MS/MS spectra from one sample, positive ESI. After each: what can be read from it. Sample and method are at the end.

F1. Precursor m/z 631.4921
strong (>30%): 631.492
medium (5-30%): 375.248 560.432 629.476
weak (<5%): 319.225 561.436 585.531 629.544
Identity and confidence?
Composition C37H68NaO6+; not identified further. Retention 11.0 min.

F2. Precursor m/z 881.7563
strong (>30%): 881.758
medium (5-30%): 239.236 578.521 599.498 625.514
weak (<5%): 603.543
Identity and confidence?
Best ion formula, uncertain: C55H102NaO6+. Likely class: Glycerolipids. Confidence 0.84. Retention 11.0 min.
Annotated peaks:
- 239.236 C16H31O+
- 603.543 C41H72NaO+
- 625.514 C39H70NaO4+
- 881.758 C55H102NaO6+ (precursor)

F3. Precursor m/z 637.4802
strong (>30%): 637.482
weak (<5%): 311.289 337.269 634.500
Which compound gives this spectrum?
Best ion formula, uncertain: C39H66NaO5+. This scan alone may not settle the call. Retention 11.1 min.

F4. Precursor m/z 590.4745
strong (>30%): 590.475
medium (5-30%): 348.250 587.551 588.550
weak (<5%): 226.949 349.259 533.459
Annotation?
Best ion formula, uncertain: C34H65NNaO5+. Retention 11.2 min.

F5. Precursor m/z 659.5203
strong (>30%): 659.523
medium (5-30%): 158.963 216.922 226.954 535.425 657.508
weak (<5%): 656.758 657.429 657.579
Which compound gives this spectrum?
Composition C39H72NaO6+; not identified further. This scan alone may not settle the call. Retention 11.3 min.

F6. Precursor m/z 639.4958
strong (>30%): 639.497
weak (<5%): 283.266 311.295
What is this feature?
Best ion formula, uncertain: C41H67O5+. Retention 11.5 min.
Annotated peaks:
- 311.295 C20H39O2+
- 639.497 C41H67O5+ (precursor)

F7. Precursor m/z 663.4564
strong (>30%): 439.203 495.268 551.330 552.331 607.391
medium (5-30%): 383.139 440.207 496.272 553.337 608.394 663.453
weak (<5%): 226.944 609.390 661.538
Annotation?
Likely Tris(2,4-di-tert-butylphenyl)phosphate, CC(C)(C)c1ccc(OP(=O)(Oc2ccc(C(C)(C)C)cc2C(C)(C)C)Oc2ccc(C(C)(C)C)cc2C(C)(C)C)c(C(C)(C)C)c1 (C42H63O4P, [M+H]+). Retention 11.7 min.

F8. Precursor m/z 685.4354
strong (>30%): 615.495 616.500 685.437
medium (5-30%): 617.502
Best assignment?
Composition C42H63NaO4P+; not identified further. This ion alone may not settle the call. Much of the strong signal is not assigned to this ion. Retention 11.8 min.

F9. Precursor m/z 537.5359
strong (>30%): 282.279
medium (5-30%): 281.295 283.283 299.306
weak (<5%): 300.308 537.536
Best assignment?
Tentatively N-[2-(hexadecanoylamino)ethyl]hexadecanamide, CCCCCCCCCCCCCCCC(=O)NCCNC(=O)CCCCCCCCCCCCCCC or a related isomer (C34H68N2O2, [M+H]+). Likely class: Fatty Acyls. Confidence 0.68. Retention 12.0 min.
Ranked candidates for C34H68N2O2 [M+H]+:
- 0.68 N-[2-(hexadecanoylamino)ethyl]hexadecanamide, CCCCCCCCCCCCCCCC(=O)NCCNC(=O)CCCCCCCCCCCCCCC
- 0.32 something else
Annotated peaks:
- 281.295 C18H37N2+
- 282.279 C18H36NO+
- 299.306 C18H39N2O+
- 537.536 C34H69N2O2+ (precursor)

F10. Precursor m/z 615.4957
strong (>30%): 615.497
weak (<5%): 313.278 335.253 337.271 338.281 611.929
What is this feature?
Best ion formula, uncertain: C37H68NaO5+. Likely class: Glycerolipids. Confidence 0.78. Retention 12.0 min.
Annotated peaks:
- 335.253 C19H36NaO3+
- 615.497 C37H68NaO5+ (precursor)

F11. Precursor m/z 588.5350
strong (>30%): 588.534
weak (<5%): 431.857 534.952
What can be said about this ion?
Best ion formula, uncertain: C38H70NO3+. This scan alone may not settle the call. Retention 12.0 min.

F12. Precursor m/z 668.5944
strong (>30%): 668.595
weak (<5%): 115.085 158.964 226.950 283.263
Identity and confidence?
Composition C42H79NNaO3+; not identified further. This ion alone may not settle the call. Retention 13.0 min.

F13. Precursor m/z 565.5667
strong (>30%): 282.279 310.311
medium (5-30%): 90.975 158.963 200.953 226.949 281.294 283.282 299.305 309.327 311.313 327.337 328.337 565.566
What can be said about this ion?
Tentatively N-[2-(hexadecanoylamino)ethyl]octadecanamide, CCCCCCCCCCCCCCCCCC(=O)NCCNC(=O)CCCCCCCCCCCCCCC or a related isomer (C36H72N2O2, [M+H]+). Confidence 0.55. Retention 13.1 min.
Ranked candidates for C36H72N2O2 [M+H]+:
- 0.55 N-[2-(hexadecanoylamino)ethyl]octadecanamide, CCCCCCCCCCCCCCCCCC(=O)NCCNC(=O)CCCCCCCCCCCCCCC
- 0.45 something else
Annotated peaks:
- 281.294 C18H37N2+
- 282.279 C18H36NO+
- 299.305 C18H39N2O+
- 310.311 C20H40NO+
- 327.337 C20H43N2O+
- 565.566 C36H73N2O2+ (precursor)

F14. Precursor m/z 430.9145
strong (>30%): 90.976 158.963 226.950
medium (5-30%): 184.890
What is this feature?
Likely salt cluster ion: C6H6O12Na7+. Confidence 0.84. Retention 13.2 min.

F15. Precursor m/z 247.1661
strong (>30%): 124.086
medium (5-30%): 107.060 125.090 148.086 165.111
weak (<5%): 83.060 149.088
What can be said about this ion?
Best ion formula, uncertain: C12H19N6+. Confidence 0.74. Retention 13.2 min.
Annotated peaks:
- 83.060 C4H7N2+
- 107.060 C6H7N2+
- 124.086 C6H10N3+
- 148.086 C8H10N3+ (loss of C4H9N3)

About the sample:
Source given for the study: food metagenome
Acquired on: maXis
Method: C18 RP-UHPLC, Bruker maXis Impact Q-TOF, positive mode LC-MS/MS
Extract: ethanol
Material: food and beverage
Dataset: Global Foodomics dataset 3500
Tags: food
Repository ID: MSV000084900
